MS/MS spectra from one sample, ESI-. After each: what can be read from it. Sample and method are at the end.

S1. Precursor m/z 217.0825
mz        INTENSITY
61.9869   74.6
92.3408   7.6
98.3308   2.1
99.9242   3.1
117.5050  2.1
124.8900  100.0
Likely inorganic or metal-containing ion. (p = 0.80). Observed at 95 s. CE 60.

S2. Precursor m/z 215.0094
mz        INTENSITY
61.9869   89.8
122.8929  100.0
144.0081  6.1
Likely inorganic or metal-containing ion. (p = 0.80). Observed at 95 s. CE 60.

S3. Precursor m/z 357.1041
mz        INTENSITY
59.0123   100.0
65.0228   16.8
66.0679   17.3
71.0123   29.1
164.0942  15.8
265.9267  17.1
Ion formula probably C12H21O12-. Much of the strong signal is not assigned to this ion. Observed at 97 s. CE 60.

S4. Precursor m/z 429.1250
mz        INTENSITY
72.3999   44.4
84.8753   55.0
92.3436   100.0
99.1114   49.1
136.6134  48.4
Ion formula probably C15H25O14-. Another ion of the same compound would help confirm this. Much of the strong signal is not assigned to this ion. Observed at 97 s. CE 60.

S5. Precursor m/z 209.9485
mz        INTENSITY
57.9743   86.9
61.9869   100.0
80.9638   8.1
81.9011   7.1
Likely inorganic or metal-containing ion. (p = 0.80). Observed at 99 s. CE 60.

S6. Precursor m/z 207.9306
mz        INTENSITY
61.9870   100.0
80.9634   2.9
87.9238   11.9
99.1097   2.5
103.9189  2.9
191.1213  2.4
Likely inorganic or metal-containing ion. (p = 0.80). Observed at 101 s. CE 60.

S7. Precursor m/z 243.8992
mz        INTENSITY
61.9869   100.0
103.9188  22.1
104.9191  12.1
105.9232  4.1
Likely inorganic or metal-containing ion. (p = 0.80). Observed at 102 s. CE 60.

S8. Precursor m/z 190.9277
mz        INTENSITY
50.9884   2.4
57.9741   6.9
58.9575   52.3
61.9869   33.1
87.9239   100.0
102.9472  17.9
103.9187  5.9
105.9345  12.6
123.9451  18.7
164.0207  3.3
Likely inorganic or metal-containing ion. (p = 0.80). Observed at 104 s. CE 60.

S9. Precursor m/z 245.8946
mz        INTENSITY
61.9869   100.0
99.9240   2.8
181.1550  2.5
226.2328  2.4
Likely inorganic or metal-containing ion. (p = 0.65). Observed at 106 s. CE 60.

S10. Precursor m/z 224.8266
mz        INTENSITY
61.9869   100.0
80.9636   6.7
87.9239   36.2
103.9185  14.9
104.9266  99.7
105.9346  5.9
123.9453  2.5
Likely inorganic or metal-containing ion. (p = 0.80). Observed at 106 s. CE 60.

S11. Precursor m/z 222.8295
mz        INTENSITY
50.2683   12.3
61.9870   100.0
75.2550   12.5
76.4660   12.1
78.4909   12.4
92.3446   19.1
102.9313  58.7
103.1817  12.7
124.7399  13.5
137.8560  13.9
Likely inorganic or metal-containing ion. A better scan would help confirm this. (p = 0.78). Observed at 106 s. CE 60.

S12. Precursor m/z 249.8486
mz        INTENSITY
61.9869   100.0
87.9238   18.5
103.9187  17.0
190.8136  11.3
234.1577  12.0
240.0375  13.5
Likely inorganic or metal-containing ion. A better scan would help confirm this. (p = 0.78). Observed at 108 s. CE 60.

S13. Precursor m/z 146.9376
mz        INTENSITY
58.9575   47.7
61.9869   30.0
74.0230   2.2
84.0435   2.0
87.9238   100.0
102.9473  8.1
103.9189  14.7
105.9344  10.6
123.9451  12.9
Likely inorganic or metal-containing ion. (p = 0.80). Observed at 108 s. CE 60.

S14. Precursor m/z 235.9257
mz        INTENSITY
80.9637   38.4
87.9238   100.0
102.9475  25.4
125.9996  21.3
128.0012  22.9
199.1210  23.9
Likely inorganic or metal-containing ion. A better scan would help confirm this. (p = 0.78). Observed at 110 s. CE 60.

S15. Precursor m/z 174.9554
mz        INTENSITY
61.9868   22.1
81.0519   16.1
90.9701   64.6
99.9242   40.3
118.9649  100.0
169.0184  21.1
Likely inorganic or metal-containing ion. (p = 0.80). Observed at 114 s. CE 60.

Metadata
Instrument: Thermo Q Exactive Orbitrap
Preparation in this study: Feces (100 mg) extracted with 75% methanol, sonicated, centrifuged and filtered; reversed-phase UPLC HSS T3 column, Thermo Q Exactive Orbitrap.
Run details: run type: pooled QC; material: Feces; chromatography: Reversed phase; ACQUITY UPLC HSS T3 (100 x 2.1mm, 1.8um); duration: 2 weeks
Study: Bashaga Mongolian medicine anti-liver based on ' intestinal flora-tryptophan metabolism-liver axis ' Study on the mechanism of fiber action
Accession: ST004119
